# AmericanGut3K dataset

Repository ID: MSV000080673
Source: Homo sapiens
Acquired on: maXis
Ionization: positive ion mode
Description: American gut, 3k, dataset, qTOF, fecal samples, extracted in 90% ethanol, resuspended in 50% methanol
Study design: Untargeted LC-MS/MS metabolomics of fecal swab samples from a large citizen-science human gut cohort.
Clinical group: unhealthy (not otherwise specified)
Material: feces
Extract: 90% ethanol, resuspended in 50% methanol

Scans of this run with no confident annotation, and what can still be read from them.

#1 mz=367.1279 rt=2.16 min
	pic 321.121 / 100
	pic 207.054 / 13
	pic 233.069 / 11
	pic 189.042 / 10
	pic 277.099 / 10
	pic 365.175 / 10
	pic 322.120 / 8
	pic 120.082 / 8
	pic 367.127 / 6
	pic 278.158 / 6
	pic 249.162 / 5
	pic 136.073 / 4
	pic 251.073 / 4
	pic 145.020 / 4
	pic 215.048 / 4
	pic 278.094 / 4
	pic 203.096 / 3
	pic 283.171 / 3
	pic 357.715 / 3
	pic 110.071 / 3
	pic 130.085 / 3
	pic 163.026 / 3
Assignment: Ion formula probably C20H19N2O5+. This scan alone may not settle the call.

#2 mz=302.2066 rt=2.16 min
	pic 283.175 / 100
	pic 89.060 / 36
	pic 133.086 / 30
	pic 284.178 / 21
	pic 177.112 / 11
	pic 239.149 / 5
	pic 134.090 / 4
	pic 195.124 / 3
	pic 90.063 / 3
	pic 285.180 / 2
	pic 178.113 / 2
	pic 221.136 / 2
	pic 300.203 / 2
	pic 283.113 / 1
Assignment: Likely magnesium adduct ion: MgC16H31O2Na+. Confidence 0.53.

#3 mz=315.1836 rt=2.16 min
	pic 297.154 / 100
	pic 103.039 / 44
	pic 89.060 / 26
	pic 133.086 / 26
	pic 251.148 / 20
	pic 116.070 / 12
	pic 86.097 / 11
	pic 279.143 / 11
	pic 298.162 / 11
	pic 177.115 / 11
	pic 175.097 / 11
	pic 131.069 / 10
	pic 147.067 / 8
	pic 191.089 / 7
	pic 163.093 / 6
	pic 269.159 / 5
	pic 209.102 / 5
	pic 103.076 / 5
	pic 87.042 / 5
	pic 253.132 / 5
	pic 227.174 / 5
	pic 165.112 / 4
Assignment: Likely magnesium adduct ion: MgC15H31O3S+. Confidence 0.50.

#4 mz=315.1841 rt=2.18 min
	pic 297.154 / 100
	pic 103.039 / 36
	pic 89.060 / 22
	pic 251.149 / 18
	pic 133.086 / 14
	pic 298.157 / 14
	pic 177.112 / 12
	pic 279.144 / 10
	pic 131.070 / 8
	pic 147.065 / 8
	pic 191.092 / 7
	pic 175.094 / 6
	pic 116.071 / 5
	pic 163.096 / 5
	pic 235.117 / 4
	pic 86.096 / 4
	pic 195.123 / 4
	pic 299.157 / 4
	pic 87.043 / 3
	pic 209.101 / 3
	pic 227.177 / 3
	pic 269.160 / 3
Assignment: Likely magnesium adduct ion: MgC15H31O3S+. Confidence 0.50.

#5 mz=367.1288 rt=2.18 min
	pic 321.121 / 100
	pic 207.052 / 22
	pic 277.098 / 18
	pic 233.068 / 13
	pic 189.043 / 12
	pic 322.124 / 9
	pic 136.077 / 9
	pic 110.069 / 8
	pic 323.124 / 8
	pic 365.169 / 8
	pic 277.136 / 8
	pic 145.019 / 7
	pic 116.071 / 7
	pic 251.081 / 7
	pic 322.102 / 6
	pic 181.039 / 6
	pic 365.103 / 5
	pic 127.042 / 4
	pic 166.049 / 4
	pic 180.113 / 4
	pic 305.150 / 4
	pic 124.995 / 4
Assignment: Ion formula probably C20H19N2O5+.

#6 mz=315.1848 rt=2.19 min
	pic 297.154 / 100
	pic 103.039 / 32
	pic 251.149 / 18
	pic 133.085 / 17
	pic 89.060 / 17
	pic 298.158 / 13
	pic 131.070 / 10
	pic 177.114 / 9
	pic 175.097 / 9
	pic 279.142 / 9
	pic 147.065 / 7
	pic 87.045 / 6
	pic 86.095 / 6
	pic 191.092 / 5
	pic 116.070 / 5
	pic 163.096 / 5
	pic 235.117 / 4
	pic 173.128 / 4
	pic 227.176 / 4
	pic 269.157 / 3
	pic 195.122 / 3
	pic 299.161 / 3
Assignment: Likely magnesium adduct ion: MgC15H31O3S+. Confidence 0.50.

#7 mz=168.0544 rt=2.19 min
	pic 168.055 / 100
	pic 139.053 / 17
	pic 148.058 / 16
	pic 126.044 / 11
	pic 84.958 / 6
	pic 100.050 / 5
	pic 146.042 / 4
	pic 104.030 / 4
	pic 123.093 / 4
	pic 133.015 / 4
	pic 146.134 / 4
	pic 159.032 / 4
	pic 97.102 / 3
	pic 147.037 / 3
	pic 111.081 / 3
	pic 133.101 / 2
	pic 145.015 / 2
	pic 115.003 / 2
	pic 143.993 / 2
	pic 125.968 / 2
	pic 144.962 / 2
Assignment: Mass differences fit C2H2O to 126.044. No formula scored well. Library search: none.

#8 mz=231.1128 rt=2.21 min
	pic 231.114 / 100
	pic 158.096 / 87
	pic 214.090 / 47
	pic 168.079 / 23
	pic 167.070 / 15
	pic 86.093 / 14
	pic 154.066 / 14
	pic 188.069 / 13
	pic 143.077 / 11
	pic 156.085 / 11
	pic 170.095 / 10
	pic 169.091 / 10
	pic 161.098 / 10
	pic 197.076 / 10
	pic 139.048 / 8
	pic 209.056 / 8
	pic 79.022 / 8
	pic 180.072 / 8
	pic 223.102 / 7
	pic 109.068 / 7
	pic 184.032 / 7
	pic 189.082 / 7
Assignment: The ion is C13H15N2O2+.

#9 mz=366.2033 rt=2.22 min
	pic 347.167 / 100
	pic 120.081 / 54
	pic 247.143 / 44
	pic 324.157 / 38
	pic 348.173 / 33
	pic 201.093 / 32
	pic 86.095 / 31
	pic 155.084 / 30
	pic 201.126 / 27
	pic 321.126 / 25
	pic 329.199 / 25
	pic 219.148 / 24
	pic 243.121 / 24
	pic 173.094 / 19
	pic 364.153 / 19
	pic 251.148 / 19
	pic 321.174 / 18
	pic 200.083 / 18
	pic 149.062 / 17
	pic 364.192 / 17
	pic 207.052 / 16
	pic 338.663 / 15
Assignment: Ion formula probably C18H28N3O5+. This scan alone may not settle the call.

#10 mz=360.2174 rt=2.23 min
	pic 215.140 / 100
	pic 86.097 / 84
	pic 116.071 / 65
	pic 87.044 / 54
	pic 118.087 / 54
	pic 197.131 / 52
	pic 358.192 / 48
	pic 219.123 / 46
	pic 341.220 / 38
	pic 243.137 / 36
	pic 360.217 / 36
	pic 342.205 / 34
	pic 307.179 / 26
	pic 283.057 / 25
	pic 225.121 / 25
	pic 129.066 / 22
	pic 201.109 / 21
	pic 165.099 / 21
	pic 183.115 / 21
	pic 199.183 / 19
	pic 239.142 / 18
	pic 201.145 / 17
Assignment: Small ions: 129.066 C5H9N2O2+, 118.087 C5H12NO2+, 116.071 C5H10NO2+, 87.044 C4H7O2+. No formula scored well. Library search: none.

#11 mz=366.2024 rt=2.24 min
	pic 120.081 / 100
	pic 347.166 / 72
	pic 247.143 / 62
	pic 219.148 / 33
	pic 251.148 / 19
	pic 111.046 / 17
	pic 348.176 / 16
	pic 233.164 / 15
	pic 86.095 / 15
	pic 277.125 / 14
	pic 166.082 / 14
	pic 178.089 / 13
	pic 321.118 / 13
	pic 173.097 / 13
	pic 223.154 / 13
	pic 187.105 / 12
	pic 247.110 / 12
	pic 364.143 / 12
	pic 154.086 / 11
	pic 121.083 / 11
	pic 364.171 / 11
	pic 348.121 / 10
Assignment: Ion formula probably C18H28N3O5+.

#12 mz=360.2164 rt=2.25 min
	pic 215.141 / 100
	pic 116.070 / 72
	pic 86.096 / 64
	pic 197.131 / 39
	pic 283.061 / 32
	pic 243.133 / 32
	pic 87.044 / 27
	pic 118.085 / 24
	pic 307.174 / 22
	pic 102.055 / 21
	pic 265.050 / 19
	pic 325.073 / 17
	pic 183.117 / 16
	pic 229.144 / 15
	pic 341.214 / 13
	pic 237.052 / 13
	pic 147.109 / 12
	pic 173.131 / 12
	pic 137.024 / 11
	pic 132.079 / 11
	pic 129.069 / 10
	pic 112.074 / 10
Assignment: Ion formula probably C21H30NO4+.

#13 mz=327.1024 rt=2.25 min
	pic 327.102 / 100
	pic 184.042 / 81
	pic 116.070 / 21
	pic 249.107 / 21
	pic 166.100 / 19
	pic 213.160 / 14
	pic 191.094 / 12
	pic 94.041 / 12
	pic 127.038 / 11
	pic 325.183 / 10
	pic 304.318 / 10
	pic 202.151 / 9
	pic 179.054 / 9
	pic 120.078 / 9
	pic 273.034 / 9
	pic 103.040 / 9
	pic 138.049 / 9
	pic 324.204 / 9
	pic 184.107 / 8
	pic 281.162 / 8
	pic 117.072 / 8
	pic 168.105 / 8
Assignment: Small ions: 116.070 C5H10NO2+. No formula scored well. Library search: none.

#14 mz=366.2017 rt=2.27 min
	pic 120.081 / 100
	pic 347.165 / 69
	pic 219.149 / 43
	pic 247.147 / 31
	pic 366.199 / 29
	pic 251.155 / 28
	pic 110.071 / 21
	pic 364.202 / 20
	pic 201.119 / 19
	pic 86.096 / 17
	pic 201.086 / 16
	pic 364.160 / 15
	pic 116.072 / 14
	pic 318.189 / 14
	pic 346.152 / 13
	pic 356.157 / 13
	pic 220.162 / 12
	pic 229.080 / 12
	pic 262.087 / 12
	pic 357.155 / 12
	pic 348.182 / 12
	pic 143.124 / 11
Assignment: Ion formula probably C18H28N3O5+.

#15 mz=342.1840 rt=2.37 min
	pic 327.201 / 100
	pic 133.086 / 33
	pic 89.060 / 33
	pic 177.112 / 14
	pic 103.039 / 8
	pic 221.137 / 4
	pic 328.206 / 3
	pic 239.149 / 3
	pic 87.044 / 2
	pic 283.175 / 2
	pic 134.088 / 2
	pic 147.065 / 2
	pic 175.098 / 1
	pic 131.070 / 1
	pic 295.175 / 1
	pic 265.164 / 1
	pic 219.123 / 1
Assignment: Likely magnesium adduct ion: MgC18H28N3S+. Confidence 0.64.

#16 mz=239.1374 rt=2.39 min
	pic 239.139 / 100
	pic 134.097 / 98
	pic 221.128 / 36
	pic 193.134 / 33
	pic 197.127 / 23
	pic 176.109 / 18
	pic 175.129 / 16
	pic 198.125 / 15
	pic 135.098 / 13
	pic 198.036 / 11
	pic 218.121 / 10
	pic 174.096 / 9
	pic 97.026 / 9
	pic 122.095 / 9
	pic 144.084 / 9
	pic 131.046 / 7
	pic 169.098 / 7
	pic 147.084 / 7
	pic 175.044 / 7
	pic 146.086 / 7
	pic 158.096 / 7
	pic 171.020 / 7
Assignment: Mass differences fit C2H2O to 197.127. Small ions: 134.097 C9H12N+. No formula scored well. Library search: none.

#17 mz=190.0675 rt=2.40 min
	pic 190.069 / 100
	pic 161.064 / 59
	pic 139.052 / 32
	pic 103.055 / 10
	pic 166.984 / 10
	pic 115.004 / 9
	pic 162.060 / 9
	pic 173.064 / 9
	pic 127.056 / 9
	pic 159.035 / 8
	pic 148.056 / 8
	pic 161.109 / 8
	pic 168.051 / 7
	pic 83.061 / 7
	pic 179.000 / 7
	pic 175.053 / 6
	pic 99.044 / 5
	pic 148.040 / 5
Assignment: Mass differences fit C2H2O to 148.056. No formula scored well. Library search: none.

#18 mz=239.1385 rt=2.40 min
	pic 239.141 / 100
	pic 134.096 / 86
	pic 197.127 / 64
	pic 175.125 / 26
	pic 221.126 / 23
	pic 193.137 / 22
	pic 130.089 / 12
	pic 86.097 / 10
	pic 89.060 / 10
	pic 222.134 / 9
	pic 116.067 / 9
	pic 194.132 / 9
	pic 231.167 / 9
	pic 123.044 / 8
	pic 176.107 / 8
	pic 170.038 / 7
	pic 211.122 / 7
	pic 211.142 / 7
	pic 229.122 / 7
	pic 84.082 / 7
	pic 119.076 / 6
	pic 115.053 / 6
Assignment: Mass differences fit C2H2O to 197.127. Small ions: 134.096 C9H12N+, 123.044 C7H7O2+, 89.060 C4H9O2+. No formula scored well. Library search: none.

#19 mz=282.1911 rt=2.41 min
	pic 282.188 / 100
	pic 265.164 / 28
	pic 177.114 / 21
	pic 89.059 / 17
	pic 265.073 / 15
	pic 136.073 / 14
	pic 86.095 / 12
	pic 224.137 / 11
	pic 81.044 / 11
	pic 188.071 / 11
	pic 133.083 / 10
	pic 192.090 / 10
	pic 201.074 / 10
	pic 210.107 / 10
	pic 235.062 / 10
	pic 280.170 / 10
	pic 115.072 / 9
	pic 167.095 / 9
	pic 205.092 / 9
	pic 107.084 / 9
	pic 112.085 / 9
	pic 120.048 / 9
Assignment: Mass differences fit NH3 to 265.164. Small ions: 81.044 C4H5N2+. No formula scored well. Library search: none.

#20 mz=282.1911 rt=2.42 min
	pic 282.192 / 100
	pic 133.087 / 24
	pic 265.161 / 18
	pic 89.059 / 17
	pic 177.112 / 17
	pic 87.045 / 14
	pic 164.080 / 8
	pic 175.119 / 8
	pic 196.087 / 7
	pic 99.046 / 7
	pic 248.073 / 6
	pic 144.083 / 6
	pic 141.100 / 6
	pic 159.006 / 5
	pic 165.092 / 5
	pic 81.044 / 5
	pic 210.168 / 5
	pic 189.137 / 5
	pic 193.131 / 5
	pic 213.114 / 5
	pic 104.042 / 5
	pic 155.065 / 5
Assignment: The ion is C12H28NO6+. This scan alone may not settle the call.

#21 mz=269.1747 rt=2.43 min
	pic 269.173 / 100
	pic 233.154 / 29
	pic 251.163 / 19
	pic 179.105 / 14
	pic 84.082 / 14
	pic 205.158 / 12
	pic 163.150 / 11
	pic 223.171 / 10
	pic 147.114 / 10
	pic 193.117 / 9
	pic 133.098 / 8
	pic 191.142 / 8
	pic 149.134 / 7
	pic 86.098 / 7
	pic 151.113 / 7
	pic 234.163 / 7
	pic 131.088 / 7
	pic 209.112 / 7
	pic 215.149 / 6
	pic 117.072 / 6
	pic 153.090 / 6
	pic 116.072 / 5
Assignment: Mass differences fit 2 H2O to 233.154, CH2O2 + H2O to 205.158. No formula scored well. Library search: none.

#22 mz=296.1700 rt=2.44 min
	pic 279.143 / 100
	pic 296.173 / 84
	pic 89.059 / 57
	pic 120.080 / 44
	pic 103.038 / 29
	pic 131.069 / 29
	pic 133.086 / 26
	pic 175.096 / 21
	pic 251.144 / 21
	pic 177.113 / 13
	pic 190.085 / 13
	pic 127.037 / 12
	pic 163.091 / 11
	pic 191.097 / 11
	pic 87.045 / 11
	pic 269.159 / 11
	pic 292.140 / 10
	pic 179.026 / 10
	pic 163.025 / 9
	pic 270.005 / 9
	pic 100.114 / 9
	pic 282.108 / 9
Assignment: Mass differences fit NH3 to 279.143, HCN to 269.159. Candidate ion formulas, none certain: C12H26NO7+ (score 0.79, explains 42%). If C12H26NO7+: fragment formulas: 279.143 C12H23O7+, 269.159 C11H25O7+, 177.113 C8H17O4+, 175.096 C8H15O4+, 133.086 C6H13O3+, 89.059 C4H9O2+. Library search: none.
